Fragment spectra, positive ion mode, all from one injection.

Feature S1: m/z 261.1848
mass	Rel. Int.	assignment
261.1849	1.000	C17H25O2+ (precursor)
243.1747	0.291	C17H23O+ loss of H2O
243.1381	0.292
229.1230	0.188
215.1798	0.173	C16H23+ loss of CH2O2
215.1433	0.226	C15H19O+ loss of C2H6O
201.1642	0.269	C15H21+ loss of C2H4O2
201.1278	0.250	C14H17O+ loss of C3H8O
173.1329	0.172	C13H17+ loss of C4H8O2
159.1172	0.212	C12H15+
Composition C17H25O2+; not identified further. tR 1035 s.

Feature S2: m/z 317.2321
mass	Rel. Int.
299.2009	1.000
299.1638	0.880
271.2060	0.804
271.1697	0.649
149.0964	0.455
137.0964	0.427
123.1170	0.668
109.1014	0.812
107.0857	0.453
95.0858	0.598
Low-mass fragments fit 123.1170 C9H15+, 109.1014 C8H13+, 107.0857 C8H11+, 95.0858 C7H11+. Formula: undetermined. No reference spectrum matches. tR 1076 s.

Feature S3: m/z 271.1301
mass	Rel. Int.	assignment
271.1319	1.000	C15H20NaO3+ (precursor)
253.1952	0.153
253.1589	0.252
243.1753	0.104
225.1641	0.286
215.1072	0.102	C14H15O2+ loss of CH5NaO
211.1484	0.257
197.1329	0.145	C15H17+ loss of H3NaO3
183.1169	0.129	C14H15+ loss of CH5NaO3
171.1172	0.105	C13H15+
Ion C15H20NaO3+, likely [M+Na]+ of C15H20O3; structure open. Another ion of the same compound would help confirm this. tR 1081 s.

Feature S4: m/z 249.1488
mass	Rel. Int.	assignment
249.1479	0.193	C15H21O3+ (precursor)
231.1747	1.000
231.1386	0.113	C15H19O2+ loss of H2O
191.1434	0.125	C13H19O+ loss of C2H2O2
189.1641	0.214
189.1277	0.128	C13H17O+ loss of C2H4O2
175.1485	0.179	C13H19+ loss of C2H2O3
161.0964	0.206	C11H13O+ loss of C4H8O2
147.1171	0.139	C11H15+
133.1014	0.144	C10H13+
Ion C15H21O3+, likely [M+H]+ of C15H20O3; structure open. tR 1084 s.

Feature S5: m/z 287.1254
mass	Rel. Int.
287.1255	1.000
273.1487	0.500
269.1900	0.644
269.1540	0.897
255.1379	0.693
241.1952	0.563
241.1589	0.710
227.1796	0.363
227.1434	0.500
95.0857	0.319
Ion C15H20NaO4+, likely [M+Na]+ of C15H20O4; structure open. tR 1091 s.

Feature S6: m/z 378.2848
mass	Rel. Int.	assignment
360.2219	0.400
212.0921	0.503
197.1904	1.000	C13H25O+
179.1799	0.268	C13H23+
168.0661	0.460	C8H10NO3+
123.1171	0.351	C9H15+
109.1015	0.494	C8H13+
100.1123	0.242	C6H14N+
95.0858	0.438	C7H11+
83.0857	0.252	C6H11+
Best ion formula, uncertain: C19H40NO6+. tR 1099 s.

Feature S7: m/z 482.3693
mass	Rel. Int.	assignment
157.1226	0.287	C9H17O2+
117.0912	0.068	C6H13O2+
115.0756	0.155	C6H11O2+
101.0964	0.029
99.0807	0.228	C6H11O+
81.0700	0.063	C6H9+
59.0494	0.285	C3H7O+
57.0338	1.000	C3H5O+
Ion C24H52NO8+, likely [M+NH4]+ of C24H48O8; structure open. tR 1113 s.
Candidates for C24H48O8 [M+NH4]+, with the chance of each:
C=CCOCC(C)OCC(C)OCC(C)OCC(C)OCC(C)OCC(C)OCC(C)O (in silico), p=22%
none of these, p=78%

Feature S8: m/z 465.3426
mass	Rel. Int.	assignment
447.2149	0.104
325.2130	0.071
255.1710	0.067
157.1227	0.093	C9H17O2+
115.0755	0.128	C6H11O2+
109.1014	0.069	C8H13+
99.0806	0.163	C6H11O+
81.0700	0.097	C6H9+
59.0494	0.300	C3H7O+
57.0338	1.000	C3H5O+
Ion C24H49O8+, likely [M+H]+ of C24H48O8; structure open. Class: Organooxygen compounds. tR 1116 s.
Candidates, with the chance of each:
C=CCOCC(C)OCC(C)OCC(C)OCC(C)OCC(C)OCC(C)OCC(C)O as [M+H]+ (in silico), p=16%
PPG (8), CC(O)COC(C)COC(C)COC(C)COC(C)COC(C)COC(C)COC(C)CO as [M+H-H2O]+, p=10%
none of these, p=74%

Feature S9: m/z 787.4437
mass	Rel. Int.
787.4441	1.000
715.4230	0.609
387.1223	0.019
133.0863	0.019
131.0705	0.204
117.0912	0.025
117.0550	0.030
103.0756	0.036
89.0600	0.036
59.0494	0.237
Low-mass fragments fit 131.0705 C6H11O3+, 103.0756 C5H11O2+, 89.0600 C4H9O2+, 59.0494 C3H7O+. Formula: undetermined. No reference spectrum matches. tR 1132 s.

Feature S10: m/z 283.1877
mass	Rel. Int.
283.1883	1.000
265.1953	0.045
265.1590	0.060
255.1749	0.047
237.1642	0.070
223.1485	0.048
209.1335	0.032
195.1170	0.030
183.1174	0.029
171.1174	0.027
Formula: undetermined. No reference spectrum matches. tR 1161 s.

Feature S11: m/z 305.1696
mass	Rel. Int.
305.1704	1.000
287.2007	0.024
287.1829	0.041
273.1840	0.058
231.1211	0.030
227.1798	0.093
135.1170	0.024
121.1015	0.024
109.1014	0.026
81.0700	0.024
Low-mass fragments fit 135.1170 C10H15+, 121.1015 C9H13+, 109.1014 C8H13+, 81.0700 C6H9+. Formula: undetermined. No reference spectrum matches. tR 1175 s.

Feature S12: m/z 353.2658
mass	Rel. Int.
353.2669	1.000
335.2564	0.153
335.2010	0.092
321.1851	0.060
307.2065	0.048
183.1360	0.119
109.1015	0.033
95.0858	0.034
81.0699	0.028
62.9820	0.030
Neutral losses: H2O to 335.2564. Low-mass fragments fit 109.1015 C8H13+, 95.0858 C7H11+, 81.0699 C6H9+. Formula: undetermined. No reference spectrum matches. tR 1187 s.

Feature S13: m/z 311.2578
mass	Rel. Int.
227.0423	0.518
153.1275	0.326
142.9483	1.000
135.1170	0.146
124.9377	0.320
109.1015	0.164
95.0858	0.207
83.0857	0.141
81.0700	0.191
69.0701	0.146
Composition C19H35O3+; not identified further. tR 1200 s.

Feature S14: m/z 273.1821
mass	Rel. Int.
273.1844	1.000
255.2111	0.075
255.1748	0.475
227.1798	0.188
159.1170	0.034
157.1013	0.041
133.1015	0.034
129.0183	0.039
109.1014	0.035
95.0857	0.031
Composition C16H26NaO2+; not identified further. Another ion of the same compound would help confirm this. tR 1221 s.

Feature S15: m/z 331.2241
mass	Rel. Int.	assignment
313.2144	0.596	C19H30NaO2+ loss of H2O
299.1974	0.930
149.1323	0.389	C11H17+
121.1014	0.481	C9H13+
119.0855	0.480	C9H11+
109.1010	0.591	C8H13+
107.0855	0.441	C8H11+
95.0858	1.000	C7H11+
81.0699	0.402	C6H9+
62.9819	0.481
Best ion formula, uncertain: C19H32NaO3+. Another ion of the same compound would help confirm this. tR 1222 s.

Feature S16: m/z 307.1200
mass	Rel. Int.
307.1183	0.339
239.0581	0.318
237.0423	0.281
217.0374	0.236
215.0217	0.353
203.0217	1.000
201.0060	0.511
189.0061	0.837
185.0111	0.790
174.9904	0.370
Neutral losses: C5H8 to 239.0581. Formula: undetermined. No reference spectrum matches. tR 1224 s.

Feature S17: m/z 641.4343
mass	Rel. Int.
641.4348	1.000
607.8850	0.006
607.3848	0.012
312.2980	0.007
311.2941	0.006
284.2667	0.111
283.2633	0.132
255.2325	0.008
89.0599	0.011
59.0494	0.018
Low-mass fragments fit 89.0599 C4H9O2+, 59.0494 C3H7O+. Formula: undetermined. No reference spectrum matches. tR 1243 s.

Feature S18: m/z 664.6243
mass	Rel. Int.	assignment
664.6235	0.039	C42H82NO4+ (precursor)
311.2946	1.000	C20H39O2+
309.2791	0.875	C20H37O2+
83.0856	0.028
69.0701	0.024
Composition C42H82NO4+; not identified further. This scan alone may not settle the call. tR 1261 s.

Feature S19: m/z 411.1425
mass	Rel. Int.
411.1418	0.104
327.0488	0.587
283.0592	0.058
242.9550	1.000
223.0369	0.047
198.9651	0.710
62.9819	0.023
Formula candidates: C15H27N2O9S+ 0.16. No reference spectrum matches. tR 1269 s.

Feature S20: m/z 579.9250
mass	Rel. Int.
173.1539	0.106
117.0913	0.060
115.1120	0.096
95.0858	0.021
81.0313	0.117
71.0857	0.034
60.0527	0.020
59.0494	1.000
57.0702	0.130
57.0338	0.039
Low-mass fragments fit 173.1539 C10H21O2+, 117.0913 C6H13O2+, 115.1120 C7H15O+, 59.0494 C3H7O+, 57.0702 C4H9+. Formula: undetermined. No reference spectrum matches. tR 1299 s.

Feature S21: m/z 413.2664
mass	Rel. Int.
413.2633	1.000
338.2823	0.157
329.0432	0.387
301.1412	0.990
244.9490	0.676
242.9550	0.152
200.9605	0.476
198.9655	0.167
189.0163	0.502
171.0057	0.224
Tentatively Diisooctyl phthalate, CC(C)CCCCCOC(=O)c1ccccc1C(=O)OCCCCCC(C)C or a related isomer (C24H38O4, [M+Na]+). tR 1302 s.

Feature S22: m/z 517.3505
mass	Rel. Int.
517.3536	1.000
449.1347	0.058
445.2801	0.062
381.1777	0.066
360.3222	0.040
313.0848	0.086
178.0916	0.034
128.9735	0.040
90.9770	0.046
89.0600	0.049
Composition C26H54KO7+; not identified further. Another ion of the same compound would help confirm this. tR 1307 s.

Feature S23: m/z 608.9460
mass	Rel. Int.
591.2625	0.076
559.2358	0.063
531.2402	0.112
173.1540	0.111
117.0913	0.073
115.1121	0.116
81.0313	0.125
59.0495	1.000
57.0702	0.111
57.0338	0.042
Low-mass fragments fit 173.1540 C10H21O2+, 117.0913 C6H13O2+, 115.1121 C7H15O+, 59.0495 C3H7O+, 57.0702 C4H9+. Formula: undetermined. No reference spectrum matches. tR 1309 s.

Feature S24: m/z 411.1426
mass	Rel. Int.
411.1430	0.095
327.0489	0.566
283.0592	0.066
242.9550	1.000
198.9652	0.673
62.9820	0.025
Formula candidates: C15H27N2O9S+ 0.62. The first would be C15H26N2O9S as [M+H]+. Under C15H27N2O9S+: peaks explained: 327.0489 C9H15N2O9S+, 283.0592 C8H15N2O7S+, 242.9550 C3H3N2O9S+, 198.9652 C2H3N2O7S+. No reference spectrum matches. tR 1312 s.

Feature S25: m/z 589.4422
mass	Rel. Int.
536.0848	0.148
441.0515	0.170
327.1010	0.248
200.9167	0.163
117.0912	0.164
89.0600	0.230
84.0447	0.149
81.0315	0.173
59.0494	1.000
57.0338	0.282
Low-mass fragments fit 117.0912 C6H13O2+, 89.0600 C4H9O2+, 84.0447 C4H6NO+, 59.0494 C3H7O+, 57.0338 C3H5O+. Commonly read as 89.0600 (polyethylene glycol unit), though other structures fit. Formula candidates: C31H61N2O8+ 0.14. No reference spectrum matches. tR 1315 s.

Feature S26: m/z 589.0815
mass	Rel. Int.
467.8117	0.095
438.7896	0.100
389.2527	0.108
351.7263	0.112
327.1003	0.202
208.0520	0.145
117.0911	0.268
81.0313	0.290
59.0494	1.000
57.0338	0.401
Low-mass fragments fit 117.0911 C6H13O2+, 59.0494 C3H7O+, 57.0338 C3H5O+. Formula: undetermined. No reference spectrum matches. tR 1327 s.

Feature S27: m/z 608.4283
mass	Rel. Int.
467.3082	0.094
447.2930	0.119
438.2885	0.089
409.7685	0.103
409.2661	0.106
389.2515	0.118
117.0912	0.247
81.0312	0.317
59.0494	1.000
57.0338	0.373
Low-mass fragments fit 117.0912 C6H13O2+, 59.0494 C3H7O+, 57.0338 C3H5O+. Formula: undetermined. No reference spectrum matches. tR 1332 s.

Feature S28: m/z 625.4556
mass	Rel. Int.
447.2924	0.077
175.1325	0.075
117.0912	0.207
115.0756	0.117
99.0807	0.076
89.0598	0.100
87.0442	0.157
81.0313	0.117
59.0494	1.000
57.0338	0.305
Low-mass fragments fit 117.0912 C6H13O2+, 115.0756 C6H11O2+, 99.0807 C6H11O+, 89.0598 C4H9O2+, 87.0442 C4H7O2+, 59.0494 C3H7O+, 57.0338 C3H5O+. Formula: undetermined. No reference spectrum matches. tR 1341 s.

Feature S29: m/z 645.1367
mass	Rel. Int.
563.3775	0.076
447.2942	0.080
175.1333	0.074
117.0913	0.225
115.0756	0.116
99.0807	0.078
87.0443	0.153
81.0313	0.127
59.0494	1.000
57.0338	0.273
Low-mass fragments fit 117.0913 C6H13O2+, 115.0756 C6H11O2+, 99.0807 C6H11O+, 87.0443 C4H7O2+, 59.0494 C3H7O+, 57.0338 C3H5O+. Formula candidates: C35H26NaO11+ 0.25. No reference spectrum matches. tR 1350 s.

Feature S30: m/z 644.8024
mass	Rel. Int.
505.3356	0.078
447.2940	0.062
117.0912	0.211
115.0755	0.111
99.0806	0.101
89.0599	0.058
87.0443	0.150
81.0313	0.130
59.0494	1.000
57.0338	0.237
Low-mass fragments fit 117.0912 C6H13O2+, 115.0755 C6H11O2+, 99.0806 C6H11O+, 89.0599 C4H9O2+, 87.0443 C4H7O2+, 59.0494 C3H7O+, 57.0338 C3H5O+. Formula: undetermined. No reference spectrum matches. tR 1351 s.

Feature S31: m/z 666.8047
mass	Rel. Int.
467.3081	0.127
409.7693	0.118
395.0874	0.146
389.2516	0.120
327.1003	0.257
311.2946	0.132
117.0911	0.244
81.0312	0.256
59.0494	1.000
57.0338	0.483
Low-mass fragments fit 117.0911 C6H13O2+, 59.0494 C3H7O+, 57.0338 C3H5O+. Formula: undetermined. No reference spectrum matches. tR 1362 s.

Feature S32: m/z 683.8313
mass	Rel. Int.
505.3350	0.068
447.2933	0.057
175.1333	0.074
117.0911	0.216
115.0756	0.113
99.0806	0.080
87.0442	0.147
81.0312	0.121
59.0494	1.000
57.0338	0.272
Low-mass fragments fit 117.0911 C6H13O2+, 115.0756 C6H11O2+, 99.0806 C6H11O+, 87.0442 C4H7O2+, 59.0494 C3H7O+, 57.0338 C3H5O+. Formula: undetermined. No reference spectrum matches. tR 1371 s.

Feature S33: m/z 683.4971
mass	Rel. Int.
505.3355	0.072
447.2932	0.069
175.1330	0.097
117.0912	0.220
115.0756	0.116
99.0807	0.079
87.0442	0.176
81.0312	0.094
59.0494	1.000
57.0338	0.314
Low-mass fragments fit 117.0912 C6H13O2+, 115.0756 C6H11O2+, 99.0807 C6H11O+, 87.0442 C4H7O2+, 59.0494 C3H7O+, 57.0338 C3H5O+. Formula: undetermined. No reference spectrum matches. tR 1373 s.

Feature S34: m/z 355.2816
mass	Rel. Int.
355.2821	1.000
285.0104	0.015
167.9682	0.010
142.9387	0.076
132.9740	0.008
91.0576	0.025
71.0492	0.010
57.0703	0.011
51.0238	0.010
Low-mass fragments fit 71.0492 C4H7O+, 57.0703 C4H9+. Formula: undetermined. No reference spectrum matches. tR 1374 s.

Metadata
Instrument: Q Exactive HF
Material: river surface water
Setting: river, Luxembourg monitoring
Method: LC-HRMS Q Exactive HF, positive mode
Extract: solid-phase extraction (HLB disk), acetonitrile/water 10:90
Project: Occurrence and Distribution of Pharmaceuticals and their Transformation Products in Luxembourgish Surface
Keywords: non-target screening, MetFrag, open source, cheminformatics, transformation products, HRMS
